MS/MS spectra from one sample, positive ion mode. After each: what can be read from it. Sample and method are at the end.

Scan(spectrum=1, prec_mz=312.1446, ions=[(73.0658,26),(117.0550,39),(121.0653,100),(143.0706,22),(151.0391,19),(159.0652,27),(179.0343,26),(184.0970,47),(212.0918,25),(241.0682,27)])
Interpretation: Best ion formula, uncertain: C15H22NO6+. Retention time: 192 s.

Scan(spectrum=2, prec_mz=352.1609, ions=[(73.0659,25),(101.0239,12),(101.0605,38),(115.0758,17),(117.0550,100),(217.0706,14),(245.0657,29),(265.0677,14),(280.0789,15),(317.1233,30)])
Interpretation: Low-mass fragments fit 117.0550 C5H9O3+, 115.0758 C6H11O2+, 101.0605 C5H9O2+, 101.0239 C4H5O3+. Candidate ion formulas, none certain: C14H26NO9+ 0.29. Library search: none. Retention time: 191 s.

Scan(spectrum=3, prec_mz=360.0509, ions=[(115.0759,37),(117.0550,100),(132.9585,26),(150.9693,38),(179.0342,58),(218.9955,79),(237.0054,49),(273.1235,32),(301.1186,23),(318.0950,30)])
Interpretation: Low-mass fragments fit 117.0550 C5H9O3+, 115.0759 C6H11O2+. Formula: undetermined. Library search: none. Retention time: 196 s.

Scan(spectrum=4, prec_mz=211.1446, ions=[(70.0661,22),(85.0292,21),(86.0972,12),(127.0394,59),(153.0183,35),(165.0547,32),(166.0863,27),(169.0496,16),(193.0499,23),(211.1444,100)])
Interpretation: Precursor loses C2H7N to 166.0863. Composition C11H19N2O2+; not identified further. This scan alone may not settle the call. Retention time: 196 s.

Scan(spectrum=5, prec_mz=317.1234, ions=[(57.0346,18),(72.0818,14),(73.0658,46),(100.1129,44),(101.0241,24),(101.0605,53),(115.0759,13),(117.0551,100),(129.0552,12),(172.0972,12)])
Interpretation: Low-mass fragments fit 129.0552 C6H9O3+, 117.0551 C5H9O3+, 115.0759 C6H11O2+, 101.0605 C5H9O2+, 101.0241 C4H5O3+, 100.1129 C6H14N+. Formula: undetermined. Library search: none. Retention time: 190 s.

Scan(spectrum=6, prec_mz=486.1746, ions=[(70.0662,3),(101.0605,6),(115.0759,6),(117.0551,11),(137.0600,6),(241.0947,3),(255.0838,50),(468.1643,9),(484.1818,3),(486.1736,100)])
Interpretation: Low-mass fragments fit 117.0551 C5H9O3+, 115.0759 C6H11O2+, 101.0605 C5H9O2+. Formula: undetermined. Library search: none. Retention time: 196 s.

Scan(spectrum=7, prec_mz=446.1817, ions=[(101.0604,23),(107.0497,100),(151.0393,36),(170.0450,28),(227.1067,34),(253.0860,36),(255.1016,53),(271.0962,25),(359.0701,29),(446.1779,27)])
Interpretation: Low-mass fragments fit 107.0497 C7H7O+, 101.0604 C5H9O2+. Candidate ion formulas, none certain: C23H28NO8+ 0.27. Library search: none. Retention time: 189 s.

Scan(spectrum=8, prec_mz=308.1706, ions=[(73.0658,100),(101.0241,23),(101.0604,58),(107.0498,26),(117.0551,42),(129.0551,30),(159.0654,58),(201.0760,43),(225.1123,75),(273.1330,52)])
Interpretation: Likely formula C13H22O7 ([M+NH4]+, ion C13H26NO7+). Retention time: 189 s.

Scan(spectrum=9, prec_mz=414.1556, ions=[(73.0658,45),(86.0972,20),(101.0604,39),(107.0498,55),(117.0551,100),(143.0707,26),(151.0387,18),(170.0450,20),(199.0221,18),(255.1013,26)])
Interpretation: Low-mass fragments fit 143.0707 C7H11O3+, 117.0551 C5H9O3+, 107.0498 C7H7O+, 101.0604 C5H9O2+, 86.0972 C5H12N+. Formula: undetermined. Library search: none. Retention time: 193 s.

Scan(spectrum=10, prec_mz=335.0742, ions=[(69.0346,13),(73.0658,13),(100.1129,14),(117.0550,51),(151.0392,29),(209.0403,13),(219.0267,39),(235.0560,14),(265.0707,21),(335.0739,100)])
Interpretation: Low-mass fragments fit 117.0550 C5H9O3+, 100.1129 C6H14N+. Formula: undetermined. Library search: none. Retention time: 194 s.

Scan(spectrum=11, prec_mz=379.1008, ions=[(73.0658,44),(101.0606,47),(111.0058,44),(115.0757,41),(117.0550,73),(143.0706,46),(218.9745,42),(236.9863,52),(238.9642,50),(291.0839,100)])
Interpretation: Low-mass fragments fit 143.0706 C7H11O3+, 117.0550 C5H9O3+, 115.0757 C6H11O2+, 101.0606 C5H9O2+. Formula: undetermined. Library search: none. Retention time: 194 s.

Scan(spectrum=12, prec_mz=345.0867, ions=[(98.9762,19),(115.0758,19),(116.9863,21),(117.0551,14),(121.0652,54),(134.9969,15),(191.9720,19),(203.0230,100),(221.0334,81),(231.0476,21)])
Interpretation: Likely metal adduct ion. Retention time: 192 s.

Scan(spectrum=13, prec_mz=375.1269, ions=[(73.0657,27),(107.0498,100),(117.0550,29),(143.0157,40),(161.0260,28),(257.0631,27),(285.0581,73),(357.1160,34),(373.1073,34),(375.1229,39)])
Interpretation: Low-mass fragments fit 117.0550 C5H9O3+, 107.0498 C7H7O+, 73.0657 C4H9O+. Formula: undetermined. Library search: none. Retention time: 191 s.

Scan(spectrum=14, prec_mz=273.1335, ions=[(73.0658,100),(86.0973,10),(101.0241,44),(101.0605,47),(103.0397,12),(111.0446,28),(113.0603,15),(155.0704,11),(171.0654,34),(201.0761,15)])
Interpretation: Low-mass fragments fit 113.0603 C6H9O2+, 111.0446 C6H7O2+, 103.0397 C4H7O3+, 101.0605 C5H9O2+, 101.0241 C4H5O3+, 86.0973 C5H12N+. Formula: undetermined. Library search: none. Retention time: 189 s.

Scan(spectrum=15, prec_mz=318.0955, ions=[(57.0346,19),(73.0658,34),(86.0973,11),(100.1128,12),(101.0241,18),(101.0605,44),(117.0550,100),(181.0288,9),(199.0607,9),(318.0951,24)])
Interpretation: Low-mass fragments fit 117.0550 C5H9O3+, 101.0605 C5H9O2+, 101.0241 C4H5O3+, 100.1128 C6H14N+, 86.0973 C5H12N+. Formula: undetermined. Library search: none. Retention time: 195 s.

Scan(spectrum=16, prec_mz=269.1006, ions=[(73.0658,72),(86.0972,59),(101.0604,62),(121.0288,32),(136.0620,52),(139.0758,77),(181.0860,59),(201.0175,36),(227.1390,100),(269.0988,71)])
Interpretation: Low-mass fragments fit 101.0604 C5H9O2+, 86.0972 C5H12N+. Formula: undetermined. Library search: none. Retention time: 198 s.

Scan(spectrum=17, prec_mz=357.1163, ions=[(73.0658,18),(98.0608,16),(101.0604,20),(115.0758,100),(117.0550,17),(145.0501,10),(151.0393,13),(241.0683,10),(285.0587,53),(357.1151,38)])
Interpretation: Low-mass fragments fit 117.0550 C5H9O3+, 115.0758 C6H11O2+, 101.0604 C5H9O2+, 98.0608 C5H8NO+, 73.0658 C4H9O+. Formula: undetermined. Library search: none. Retention time: 191 s.

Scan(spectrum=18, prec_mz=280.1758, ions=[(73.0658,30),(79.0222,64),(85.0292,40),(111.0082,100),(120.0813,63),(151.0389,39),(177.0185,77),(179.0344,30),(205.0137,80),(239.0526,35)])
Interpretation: Best ion formula, uncertain: C12H26NO6+. This scan alone may not settle the call. Retention time: 190 s.

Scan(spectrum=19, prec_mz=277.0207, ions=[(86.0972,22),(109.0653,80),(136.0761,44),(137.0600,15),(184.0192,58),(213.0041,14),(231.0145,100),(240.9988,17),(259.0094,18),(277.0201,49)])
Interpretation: Formula: undetermined. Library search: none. Retention time: 196 s.

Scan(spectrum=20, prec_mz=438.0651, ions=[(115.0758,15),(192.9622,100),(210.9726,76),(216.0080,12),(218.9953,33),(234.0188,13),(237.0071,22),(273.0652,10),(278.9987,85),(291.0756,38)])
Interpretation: Low-mass fragments fit 115.0758 C6H11O2+. Formula: undetermined. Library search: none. Retention time: 194 s.

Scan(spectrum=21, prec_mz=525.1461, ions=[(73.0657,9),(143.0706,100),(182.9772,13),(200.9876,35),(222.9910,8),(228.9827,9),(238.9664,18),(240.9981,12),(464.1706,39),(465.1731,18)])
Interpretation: Low-mass fragments fit 143.0706 C7H11O3+, 73.0657 C4H9O+. Formula: undetermined. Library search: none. Retention time: 192 s.

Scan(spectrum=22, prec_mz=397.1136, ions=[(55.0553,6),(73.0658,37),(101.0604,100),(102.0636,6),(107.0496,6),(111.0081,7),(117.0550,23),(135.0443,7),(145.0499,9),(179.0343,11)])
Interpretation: Low-mass fragments fit 117.0550 C5H9O3+, 111.0081 C5H3O3+, 107.0496 C7H7O+, 101.0604 C5H9O2+. Formula: undetermined. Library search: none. Retention time: 198 s.

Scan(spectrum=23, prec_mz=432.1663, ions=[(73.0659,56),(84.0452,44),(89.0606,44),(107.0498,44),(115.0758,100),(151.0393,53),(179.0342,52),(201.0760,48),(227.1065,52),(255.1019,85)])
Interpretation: Low-mass fragments fit 115.0758 C6H11O2+, 107.0498 C7H7O+, 89.0606 C4H9O2+, 84.0452 C4H6NO+. Formula: undetermined. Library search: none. Retention time: 192 s.

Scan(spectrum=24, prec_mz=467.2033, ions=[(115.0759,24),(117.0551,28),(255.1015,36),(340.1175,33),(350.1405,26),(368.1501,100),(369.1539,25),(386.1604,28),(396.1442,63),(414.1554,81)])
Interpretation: Low-mass fragments fit 117.0551 C5H9O3+, 115.0759 C6H11O2+. Formula: undetermined. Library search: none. Retention time: 193 s.

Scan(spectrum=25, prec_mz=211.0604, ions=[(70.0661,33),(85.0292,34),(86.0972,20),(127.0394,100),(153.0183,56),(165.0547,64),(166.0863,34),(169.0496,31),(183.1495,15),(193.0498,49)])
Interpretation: Precursor loses H2O to 193.0498, C2H2O to 169.0496, CH2O2 to 165.0547. Low-mass fragments fit 127.0394 C6H7O3+, 85.0292 C4H5O2+. Formula: undetermined. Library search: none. Retention time: 197 s.

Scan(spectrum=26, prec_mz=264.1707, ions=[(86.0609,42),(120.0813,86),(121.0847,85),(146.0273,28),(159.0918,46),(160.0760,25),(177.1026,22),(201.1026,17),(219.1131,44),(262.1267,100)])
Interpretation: Precursor loses C2H7N to 219.1131. Low-mass fragments fit 159.0918 C10H11N2+, 120.0813 C8H10N+, 86.0609 C4H8NO+. Formula: undetermined. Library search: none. Retention time: 191 s.

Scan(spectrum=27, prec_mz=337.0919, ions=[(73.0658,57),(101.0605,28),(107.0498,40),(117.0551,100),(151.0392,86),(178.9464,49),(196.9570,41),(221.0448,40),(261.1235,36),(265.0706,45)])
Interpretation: Best ion formula, uncertain: C16H17O8+. Retention time: 192 s.

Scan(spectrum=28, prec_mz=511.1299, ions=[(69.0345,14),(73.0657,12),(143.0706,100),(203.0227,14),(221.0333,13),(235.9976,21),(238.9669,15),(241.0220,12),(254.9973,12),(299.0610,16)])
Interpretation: Low-mass fragments fit 143.0706 C7H11O3+, 73.0657 C4H9O+. Formula: undetermined. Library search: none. Retention time: 193 s.

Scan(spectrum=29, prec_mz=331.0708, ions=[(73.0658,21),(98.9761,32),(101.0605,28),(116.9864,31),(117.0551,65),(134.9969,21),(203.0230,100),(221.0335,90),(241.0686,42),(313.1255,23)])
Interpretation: Low-mass fragments fit 117.0551 C5H9O3+, 101.0605 C5H9O2+. Formula: undetermined. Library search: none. Retention time: 193 s.

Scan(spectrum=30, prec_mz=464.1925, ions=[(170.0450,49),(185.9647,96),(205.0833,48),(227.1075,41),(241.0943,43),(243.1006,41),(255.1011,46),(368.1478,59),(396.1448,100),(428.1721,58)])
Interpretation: Precursor loses 2 H2O to 428.1721. Formula: undetermined. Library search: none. Retention time: 192 s.

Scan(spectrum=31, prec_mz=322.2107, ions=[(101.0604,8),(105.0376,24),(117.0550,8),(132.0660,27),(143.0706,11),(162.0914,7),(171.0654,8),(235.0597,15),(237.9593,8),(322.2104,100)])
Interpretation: Low-mass fragments fit 143.0706 C7H11O3+, 132.0660 C5H10NO3+, 117.0550 C5H9O3+, 101.0604 C5H9O2+. Formula: undetermined. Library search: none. Retention time: 195 s.

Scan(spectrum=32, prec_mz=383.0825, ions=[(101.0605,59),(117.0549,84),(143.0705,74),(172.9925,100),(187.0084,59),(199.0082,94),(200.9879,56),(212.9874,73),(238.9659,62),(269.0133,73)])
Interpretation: Low-mass fragments fit 117.0549 C5H9O3+, 101.0605 C5H9O2+. Formula: undetermined. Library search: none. Retention time: 195 s.

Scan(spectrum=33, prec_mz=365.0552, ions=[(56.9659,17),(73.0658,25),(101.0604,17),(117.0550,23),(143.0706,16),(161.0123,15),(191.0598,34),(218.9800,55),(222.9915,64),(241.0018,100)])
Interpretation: Low-mass fragments fit 143.0706 C7H11O3+, 117.0550 C5H9O3+, 101.0604 C5H9O2+. Formula: undetermined. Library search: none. Retention time: 192 s.

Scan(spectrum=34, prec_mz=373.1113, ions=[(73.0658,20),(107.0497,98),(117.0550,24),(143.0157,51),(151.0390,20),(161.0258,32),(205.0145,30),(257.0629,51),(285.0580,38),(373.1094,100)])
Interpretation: Low-mass fragments fit 117.0550 C5H9O3+, 107.0497 C7H7O+. Formula: undetermined. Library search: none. Retention time: 191 s.

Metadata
Source: Fusarium fujikuroi
Instrument: Q Exactive
Material: culture extract
Medium: low-nitrogen ICI medium (6 mM NH4NO3)
Treatment: conditioned medium of R. solanacearum ΔrmyA mutant (no ralsolamycin)
Project: Fusarium
